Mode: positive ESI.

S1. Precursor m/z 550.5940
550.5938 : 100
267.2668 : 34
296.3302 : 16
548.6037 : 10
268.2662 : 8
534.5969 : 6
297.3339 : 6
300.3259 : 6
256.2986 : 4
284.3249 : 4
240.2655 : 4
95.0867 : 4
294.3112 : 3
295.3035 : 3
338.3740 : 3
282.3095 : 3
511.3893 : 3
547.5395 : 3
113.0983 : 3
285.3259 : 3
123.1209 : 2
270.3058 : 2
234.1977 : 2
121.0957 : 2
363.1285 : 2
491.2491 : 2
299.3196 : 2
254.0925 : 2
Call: Best ion formula, uncertain: C37H76NO+. A better scan would help confirm this. tR 590 s.

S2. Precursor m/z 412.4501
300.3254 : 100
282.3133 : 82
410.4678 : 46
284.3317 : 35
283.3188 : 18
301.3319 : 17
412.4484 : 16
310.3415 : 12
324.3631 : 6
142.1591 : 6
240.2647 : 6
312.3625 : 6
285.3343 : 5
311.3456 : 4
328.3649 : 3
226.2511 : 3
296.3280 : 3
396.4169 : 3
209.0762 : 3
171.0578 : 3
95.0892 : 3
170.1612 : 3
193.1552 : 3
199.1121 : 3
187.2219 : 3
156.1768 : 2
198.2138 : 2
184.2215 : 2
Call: Ion formula C27H58NO+; adduct and structure open. A better scan would help confirm this. tR 598 s.

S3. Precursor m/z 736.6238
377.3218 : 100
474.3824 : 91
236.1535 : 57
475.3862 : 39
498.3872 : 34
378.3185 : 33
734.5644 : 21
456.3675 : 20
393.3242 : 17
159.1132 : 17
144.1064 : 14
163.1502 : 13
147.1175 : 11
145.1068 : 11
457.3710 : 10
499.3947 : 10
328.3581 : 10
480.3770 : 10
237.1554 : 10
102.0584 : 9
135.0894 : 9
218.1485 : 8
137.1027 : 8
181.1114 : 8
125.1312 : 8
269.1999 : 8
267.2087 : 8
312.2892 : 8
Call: Small ions: 159.1132 C7H15N2O2+, 147.1175 C11H15+. Formula: undetermined. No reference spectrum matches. tR 587 s.

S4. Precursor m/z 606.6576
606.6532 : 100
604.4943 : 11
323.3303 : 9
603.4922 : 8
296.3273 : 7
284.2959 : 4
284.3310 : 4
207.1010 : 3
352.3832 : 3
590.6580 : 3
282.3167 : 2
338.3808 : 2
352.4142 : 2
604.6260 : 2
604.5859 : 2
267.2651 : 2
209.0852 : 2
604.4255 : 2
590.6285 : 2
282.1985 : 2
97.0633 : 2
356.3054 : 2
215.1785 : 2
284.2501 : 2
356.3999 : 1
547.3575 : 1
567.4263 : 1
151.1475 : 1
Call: Reads as siloxane background ion. A better scan would help confirm this. Estimated probability 0.92. tR 606 s.

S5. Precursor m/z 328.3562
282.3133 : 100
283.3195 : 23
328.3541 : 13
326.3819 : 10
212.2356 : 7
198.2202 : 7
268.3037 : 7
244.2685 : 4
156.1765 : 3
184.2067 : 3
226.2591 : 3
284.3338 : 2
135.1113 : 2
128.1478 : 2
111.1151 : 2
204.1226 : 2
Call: Ion formula C21H46NO+; adduct and structure open. A better scan would help confirm this. tR 601 s.

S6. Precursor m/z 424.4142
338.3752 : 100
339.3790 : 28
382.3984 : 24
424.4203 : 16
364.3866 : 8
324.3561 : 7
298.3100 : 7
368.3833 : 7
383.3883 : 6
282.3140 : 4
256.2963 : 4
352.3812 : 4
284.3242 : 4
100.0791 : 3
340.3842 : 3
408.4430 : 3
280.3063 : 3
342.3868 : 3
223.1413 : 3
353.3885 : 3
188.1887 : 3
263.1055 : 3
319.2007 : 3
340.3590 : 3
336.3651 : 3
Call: Best ion formula, uncertain: C27H54NO2+. A better scan would help confirm this. tR 619 s.

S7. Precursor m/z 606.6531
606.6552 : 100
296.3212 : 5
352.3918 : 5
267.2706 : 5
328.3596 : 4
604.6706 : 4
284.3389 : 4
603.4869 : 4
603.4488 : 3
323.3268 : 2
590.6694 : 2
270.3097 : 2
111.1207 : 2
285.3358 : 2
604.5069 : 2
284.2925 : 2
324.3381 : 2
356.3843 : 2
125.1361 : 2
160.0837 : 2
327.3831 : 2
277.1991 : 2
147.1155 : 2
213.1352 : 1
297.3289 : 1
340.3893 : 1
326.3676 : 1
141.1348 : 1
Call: Reads as siloxane background ion. A better scan would help confirm this. Estimated probability 0.93. tR 608 s.

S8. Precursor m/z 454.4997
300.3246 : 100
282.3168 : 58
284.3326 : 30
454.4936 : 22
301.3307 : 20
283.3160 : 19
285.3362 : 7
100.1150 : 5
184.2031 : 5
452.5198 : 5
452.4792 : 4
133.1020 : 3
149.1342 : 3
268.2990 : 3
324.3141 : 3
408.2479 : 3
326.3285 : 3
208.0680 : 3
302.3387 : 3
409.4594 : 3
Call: Best ion formula, uncertain: C30H64NO+. A better scan would help confirm this. tR 620 s.

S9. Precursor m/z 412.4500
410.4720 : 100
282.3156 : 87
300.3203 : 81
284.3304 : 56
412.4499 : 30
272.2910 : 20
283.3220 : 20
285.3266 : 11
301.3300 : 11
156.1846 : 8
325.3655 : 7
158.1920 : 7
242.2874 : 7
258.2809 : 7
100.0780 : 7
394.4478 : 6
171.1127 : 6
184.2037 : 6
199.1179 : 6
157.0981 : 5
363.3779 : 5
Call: Best ion formula, uncertain: C27H58NO+. A better scan would help confirm this. Some main peaks are unassigned, so the spectrum may be mixed. tR 594 s.

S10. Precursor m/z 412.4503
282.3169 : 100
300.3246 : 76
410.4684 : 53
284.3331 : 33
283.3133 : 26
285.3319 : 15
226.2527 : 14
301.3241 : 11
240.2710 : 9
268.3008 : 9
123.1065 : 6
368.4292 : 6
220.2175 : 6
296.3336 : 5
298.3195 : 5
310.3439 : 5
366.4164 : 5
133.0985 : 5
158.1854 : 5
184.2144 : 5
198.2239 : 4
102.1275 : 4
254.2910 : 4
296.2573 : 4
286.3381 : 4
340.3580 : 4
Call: Ion formula C27H58NO+; adduct and structure open. A better scan would help confirm this. tR 596 s.

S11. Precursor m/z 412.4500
300.3266 : 100 [C19H42NO+]
282.3149 : 99 [C19H40N+]
410.4733 : 29
284.3305 : 29 [C19H42N+]
412.4546 : 19 [precursor]
310.3484 : 16 [C21H44N+]
283.3180 : 14
301.3269 : 13
268.2968 : 8
328.3618 : 7
198.2195 : 5
240.2652 : 4
368.4339 : 4
302.3333 : 4
410.4014 : 4
212.2397 : 3
184.1998 : 3
254.2866 : 3
312.3535 : 3
311.3461 : 3
326.3413 : 2
226.2491 : 2
227.2605 : 2
285.3374 : 2
100.1120 : 2
128.1483 : 2
125.1299 : 2
142.1575 : 2
Call: Likely formula C27H58NO ([M]+, ion C27H58NO+). Likely class: Organonitrogen compounds. A better scan would help confirm this. Estimated probability 0.84. tR 599 s.

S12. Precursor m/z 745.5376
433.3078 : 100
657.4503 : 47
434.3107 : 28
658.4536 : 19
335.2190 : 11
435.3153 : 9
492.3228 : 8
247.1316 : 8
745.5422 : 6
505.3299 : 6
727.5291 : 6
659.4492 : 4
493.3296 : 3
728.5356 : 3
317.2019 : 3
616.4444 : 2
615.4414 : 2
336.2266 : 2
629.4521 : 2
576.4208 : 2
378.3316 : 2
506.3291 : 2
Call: Formula candidates: C43H73N2O8+ (90% of fragment height). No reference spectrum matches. tR 607 s.

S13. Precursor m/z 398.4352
300.3263 : 100 [C19H42NO+ (loss of C7H14)]
282.3159 : 51 [C19H40N+]
396.4545 : 46
328.3585 : 46 [C21H46NO+ (loss of C5H10)]
301.3315 : 13
310.3483 : 11 [C21H44N+ (loss of C5H12O)]
296.3300 : 10 [C20H42N+]
284.3335 : 10
171.1541 : 9
207.0604 : 8
396.4062 : 8
283.3204 : 7
312.3643 : 7 [C21H46N+ (loss of C5H10O)]
354.4151 : 6
237.1089 : 6
144.1412 : 6
398.4367 : 6 [precursor]
394.4693 : 6
333.1658 : 6
149.1367 : 6
184.2084 : 6
191.2246 : 5
225.0809 : 5
245.2765 : 5
340.3551 : 5
Call: Best ion formula, uncertain: C26H56NO+. A better scan would help confirm this. Estimated probability 0.77. tR 593 s.

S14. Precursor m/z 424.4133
338.3801 : 100 [C23H48N+ (loss of C4H6O2)]
339.3835 : 24
382.4054 : 14 [C25H52NO+ (loss of C2H2O)]
368.3861 : 7
383.4140 : 4
284.3342 : 4
299.3250 : 4
285.3393 : 4
336.3658 : 4
382.3634 : 3
298.3093 : 3
422.4483 : 3
148.0085 : 3
282.3100 : 3
340.3902 : 3
126.0921 : 3
97.1056 : 2
422.4807 : 2
301.3423 : 2
170.1654 : 2
272.2972 : 2
356.3894 : 2
256.3007 : 2
422.2297 : 2
154.1228 : 2
291.1205 : 2
123.1124 : 2
248.0699 : 2
Call: Best ion formula, uncertain: C27H54NO2+. Estimated probability 0.71. tR 617 s.

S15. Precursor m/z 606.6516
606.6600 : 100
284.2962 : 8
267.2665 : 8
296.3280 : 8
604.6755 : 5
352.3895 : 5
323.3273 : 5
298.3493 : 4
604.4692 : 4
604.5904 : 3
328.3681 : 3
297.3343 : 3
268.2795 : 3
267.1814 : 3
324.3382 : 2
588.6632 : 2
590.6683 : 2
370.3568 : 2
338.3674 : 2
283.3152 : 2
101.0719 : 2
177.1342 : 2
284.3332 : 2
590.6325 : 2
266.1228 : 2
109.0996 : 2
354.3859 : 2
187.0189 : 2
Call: Reads as siloxane background ion. A better scan would help confirm this. Estimated probability 0.91. tR 610 s.

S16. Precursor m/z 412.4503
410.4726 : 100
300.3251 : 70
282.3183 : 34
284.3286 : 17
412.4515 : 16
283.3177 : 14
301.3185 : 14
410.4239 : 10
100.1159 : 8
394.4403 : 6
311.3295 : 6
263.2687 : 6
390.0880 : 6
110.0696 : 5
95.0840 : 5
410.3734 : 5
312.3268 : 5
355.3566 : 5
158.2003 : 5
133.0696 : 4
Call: Best ion formula, uncertain: C27H58NO+. A better scan would help confirm this. tR 593 s.

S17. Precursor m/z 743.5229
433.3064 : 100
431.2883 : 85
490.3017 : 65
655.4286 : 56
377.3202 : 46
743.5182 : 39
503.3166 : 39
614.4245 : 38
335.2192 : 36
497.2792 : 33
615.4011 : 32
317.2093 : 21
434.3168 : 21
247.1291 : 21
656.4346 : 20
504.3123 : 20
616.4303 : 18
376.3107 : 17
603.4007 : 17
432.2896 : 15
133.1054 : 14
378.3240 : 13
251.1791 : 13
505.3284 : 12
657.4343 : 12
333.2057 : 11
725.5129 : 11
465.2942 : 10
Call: Neutral losses: H2O to 725.5129. Formula: undetermined. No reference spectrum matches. tR 596 s.

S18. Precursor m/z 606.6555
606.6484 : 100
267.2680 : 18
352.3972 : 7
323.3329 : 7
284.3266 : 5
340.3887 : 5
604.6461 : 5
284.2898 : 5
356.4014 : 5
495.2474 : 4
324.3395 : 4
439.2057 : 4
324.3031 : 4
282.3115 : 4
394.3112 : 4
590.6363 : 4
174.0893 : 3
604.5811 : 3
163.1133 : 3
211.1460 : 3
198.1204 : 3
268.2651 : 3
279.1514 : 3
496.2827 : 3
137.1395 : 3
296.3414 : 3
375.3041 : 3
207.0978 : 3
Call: Reads as siloxane background ion. A better scan would help confirm this. Estimated probability 0.93. tR 611 s.

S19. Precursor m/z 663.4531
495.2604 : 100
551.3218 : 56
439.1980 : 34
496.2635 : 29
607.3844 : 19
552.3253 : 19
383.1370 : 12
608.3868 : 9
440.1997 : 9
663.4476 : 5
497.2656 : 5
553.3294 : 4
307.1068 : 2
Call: Best ion formula, uncertain: C42H64O4P+. Another ion of the same compound would help confirm this. Some main peaks are unassigned, so the spectrum may be mixed. tR 613 s.

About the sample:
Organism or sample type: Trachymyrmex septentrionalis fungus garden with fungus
Instrument: maXis
Run details: extract: dichloromethane-methanol 2:1; strain: JKS1884; method: C18 reverse phase, ESI positive, maXis Q-TOF; material: fungus garden
Title: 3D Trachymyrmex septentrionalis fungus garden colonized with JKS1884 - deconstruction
